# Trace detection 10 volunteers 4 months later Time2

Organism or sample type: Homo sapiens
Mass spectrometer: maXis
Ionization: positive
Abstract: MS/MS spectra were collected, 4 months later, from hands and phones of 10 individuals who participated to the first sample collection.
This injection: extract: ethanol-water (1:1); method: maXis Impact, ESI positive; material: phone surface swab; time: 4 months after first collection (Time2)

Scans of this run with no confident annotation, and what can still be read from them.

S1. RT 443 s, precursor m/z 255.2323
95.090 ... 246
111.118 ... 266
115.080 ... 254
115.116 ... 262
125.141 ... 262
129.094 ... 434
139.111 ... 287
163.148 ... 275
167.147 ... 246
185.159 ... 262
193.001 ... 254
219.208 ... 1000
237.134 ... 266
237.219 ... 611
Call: Ion formula C16H31O2+; adduct and structure open. Much of the strong signal is not assigned to this ion.

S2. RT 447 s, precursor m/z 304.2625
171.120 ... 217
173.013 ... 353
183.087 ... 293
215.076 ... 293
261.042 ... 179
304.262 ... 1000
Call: Best ion formula, uncertain: C18H35NNaO+. This ion alone may not settle the call.

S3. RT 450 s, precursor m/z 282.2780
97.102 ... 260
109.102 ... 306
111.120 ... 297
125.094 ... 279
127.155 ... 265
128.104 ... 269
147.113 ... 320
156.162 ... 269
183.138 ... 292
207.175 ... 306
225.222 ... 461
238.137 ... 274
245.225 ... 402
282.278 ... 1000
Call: Best ion formula, uncertain: C18H36NO+. A better scan would help confirm this. Much of the strong signal is not assigned to this ion.

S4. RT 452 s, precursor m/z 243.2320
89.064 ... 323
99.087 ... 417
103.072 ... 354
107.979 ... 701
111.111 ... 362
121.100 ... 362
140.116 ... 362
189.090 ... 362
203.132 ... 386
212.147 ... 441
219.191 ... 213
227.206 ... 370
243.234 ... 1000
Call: Best ion formula, uncertain: C15H31O2+. Much of the strong signal is not assigned to this ion.

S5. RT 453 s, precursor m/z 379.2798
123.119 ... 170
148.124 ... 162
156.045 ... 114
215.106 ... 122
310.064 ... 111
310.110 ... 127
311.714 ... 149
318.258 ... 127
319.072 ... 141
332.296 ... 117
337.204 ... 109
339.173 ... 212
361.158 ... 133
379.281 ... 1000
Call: Ion formula C21H40NaO4+; adduct and structure open. This ion alone may not settle the call.

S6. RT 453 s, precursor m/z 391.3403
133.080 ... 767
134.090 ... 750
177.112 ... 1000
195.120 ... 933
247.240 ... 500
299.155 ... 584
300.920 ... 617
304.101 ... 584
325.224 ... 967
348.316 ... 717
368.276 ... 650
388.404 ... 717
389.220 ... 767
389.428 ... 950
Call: Best ion formula, uncertain: C22H47O5+. A better scan would help confirm this. Much of the strong signal is not assigned to this ion.

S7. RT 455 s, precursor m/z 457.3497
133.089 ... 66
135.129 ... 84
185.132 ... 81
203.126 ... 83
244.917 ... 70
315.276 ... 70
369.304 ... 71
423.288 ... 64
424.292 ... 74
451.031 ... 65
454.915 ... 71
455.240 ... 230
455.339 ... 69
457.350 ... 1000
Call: Best ion formula, uncertain: C24H50NaO6+. This ion alone may not settle the call.

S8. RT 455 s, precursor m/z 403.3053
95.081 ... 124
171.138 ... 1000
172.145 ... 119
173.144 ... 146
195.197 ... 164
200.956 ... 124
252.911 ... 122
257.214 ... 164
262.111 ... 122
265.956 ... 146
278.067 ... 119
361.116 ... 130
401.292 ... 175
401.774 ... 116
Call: Best ion formula, uncertain: C22H43O6+. Much of the strong signal is not assigned to this ion.

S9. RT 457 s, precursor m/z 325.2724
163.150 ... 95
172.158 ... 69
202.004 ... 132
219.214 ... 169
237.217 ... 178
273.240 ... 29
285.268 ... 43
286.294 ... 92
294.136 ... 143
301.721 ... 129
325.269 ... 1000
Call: Ion formula C18H38NaO3+; adduct and structure open. This ion alone may not settle the call.

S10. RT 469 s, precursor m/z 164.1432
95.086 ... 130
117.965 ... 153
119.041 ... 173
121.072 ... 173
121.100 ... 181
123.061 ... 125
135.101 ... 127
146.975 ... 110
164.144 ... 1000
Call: Best ion formula, uncertain: C11H18N+.

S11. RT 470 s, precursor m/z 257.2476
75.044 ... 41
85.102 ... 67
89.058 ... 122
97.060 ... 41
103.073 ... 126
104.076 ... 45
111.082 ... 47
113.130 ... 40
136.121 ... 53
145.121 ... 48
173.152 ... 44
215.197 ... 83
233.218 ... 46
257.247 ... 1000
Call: Ion formula C16H33O2+; adduct and structure open.

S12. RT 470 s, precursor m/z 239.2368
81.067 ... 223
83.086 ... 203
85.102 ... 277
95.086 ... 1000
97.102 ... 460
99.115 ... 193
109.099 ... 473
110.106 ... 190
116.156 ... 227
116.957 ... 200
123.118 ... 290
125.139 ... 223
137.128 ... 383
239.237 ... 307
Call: Best ion formula, uncertain: C16H31O+.
Peak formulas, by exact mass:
239.237 precursor
123.118 C9H15+
109.099 C8H13+
99.115 C7H15+
97.102 C7H13+
95.086 C7H11+
85.102 C6H13+
83.086 C6H11+

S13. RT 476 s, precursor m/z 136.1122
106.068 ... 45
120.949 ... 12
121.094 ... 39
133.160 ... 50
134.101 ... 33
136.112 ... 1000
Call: Best ion formula, uncertain: C9H14N+.

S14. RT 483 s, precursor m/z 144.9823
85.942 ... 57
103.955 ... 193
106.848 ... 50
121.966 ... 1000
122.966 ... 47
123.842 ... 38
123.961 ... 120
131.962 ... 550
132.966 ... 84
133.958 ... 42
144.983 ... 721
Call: Best ion formula, uncertain: C5H2N2NaS+. The call may need more than this one scan. Much of the strong signal is not assigned to this ion.

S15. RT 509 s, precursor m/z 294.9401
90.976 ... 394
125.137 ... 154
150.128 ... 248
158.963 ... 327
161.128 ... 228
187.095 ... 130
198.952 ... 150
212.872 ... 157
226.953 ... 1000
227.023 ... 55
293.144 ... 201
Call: Reads as inorganic or metal-containing ion.

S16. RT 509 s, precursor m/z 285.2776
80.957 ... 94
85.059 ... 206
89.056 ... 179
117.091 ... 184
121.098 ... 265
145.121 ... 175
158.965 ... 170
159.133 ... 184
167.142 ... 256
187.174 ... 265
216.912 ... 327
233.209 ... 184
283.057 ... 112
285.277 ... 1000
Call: Best ion formula, uncertain: C18H37O2+. A better scan would help confirm this. Much of the strong signal is not assigned to this ion.

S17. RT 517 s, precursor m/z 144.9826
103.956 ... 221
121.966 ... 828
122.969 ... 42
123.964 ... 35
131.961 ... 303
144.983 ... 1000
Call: Best ion formula, uncertain: C5H2N2NaS+. A better scan would help confirm this. Much of the strong signal is not assigned to this ion.

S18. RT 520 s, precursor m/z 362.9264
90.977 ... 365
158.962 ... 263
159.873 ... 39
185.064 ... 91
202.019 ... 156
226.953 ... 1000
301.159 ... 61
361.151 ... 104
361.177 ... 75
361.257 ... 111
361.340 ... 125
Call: Reads as inorganic or metal-containing ion.

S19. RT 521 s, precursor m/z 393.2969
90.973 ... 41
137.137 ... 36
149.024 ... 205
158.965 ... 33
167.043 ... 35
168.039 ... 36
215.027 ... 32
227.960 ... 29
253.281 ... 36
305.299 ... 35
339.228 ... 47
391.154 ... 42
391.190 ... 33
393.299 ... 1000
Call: Best ion formula, uncertain: C22H42NaO4+. A better scan would help confirm this.

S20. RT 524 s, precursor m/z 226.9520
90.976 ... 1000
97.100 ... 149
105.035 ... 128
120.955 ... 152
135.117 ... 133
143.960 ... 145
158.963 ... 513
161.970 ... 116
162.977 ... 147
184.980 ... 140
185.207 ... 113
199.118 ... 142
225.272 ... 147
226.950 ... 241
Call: Likely salt cluster ion: C3HO4F3Na3+. A better scan would help confirm this.

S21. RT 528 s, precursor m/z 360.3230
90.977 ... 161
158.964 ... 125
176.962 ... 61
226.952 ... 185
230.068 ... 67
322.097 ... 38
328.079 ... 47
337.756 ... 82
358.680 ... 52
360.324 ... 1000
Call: Ion formula C22H43NNaO+; adduct and structure open. This ion alone may not settle the call.

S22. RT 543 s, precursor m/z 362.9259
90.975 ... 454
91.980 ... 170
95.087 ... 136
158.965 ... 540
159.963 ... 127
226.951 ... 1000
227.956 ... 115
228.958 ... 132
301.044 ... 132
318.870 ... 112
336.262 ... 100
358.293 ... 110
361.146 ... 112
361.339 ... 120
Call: Reads as inorganic or metal-containing ion. A better scan would help confirm this.

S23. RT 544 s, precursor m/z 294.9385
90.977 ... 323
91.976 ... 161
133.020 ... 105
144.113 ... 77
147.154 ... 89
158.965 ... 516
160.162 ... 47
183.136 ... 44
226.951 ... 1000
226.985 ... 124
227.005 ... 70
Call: Reads as inorganic or metal-containing ion.

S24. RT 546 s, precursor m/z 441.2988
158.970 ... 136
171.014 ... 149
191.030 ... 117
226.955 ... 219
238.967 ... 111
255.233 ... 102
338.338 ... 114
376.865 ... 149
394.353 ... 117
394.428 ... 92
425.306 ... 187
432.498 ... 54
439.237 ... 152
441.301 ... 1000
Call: Best ion formula, uncertain: C26H42NaO4+. This ion alone may not settle the call.

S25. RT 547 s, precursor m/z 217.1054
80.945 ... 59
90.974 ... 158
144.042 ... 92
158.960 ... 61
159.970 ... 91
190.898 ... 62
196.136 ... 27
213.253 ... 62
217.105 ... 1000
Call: Reads as inorganic or metal-containing ion. A better scan would help confirm this.

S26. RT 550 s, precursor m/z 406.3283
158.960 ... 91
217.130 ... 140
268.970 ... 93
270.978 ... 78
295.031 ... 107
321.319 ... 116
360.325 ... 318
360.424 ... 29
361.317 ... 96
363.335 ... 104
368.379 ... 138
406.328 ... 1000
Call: Best ion formula, uncertain: C23H45NNaO3+. This ion alone may not settle the call.

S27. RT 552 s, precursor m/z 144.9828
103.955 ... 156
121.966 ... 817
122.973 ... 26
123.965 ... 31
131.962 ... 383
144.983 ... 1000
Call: Best ion formula, uncertain: C5H2N2NaS+. A better scan would help confirm this. Much of the strong signal is not assigned to this ion.

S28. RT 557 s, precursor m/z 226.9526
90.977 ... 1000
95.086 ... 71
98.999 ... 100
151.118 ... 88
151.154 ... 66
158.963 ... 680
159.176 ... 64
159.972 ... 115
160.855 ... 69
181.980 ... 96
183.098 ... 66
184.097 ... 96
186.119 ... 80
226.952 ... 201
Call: Likely salt cluster ion: C3HO4F3Na3+. A better scan would help confirm this.

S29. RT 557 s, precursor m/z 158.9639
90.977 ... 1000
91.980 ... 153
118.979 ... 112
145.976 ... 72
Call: Likely salt cluster ion: C2H2O4Na3+. A better scan would help confirm this.
